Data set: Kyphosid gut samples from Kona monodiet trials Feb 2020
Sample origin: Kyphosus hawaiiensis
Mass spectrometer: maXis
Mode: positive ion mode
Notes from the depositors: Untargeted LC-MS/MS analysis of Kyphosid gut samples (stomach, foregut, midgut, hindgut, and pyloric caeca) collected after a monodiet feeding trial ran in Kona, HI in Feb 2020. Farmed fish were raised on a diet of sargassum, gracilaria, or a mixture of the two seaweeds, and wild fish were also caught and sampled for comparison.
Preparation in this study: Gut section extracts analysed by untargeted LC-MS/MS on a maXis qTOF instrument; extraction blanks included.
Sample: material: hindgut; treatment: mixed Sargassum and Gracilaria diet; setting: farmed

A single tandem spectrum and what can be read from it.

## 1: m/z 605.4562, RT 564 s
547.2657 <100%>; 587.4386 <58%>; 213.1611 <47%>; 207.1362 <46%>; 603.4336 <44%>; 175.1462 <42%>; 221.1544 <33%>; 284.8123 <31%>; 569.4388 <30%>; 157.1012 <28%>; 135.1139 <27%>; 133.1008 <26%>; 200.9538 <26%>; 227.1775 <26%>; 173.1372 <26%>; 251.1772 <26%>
Tentative composition C40H61O4+. Some main peaks are unassigned, so the spectrum may be mixed.
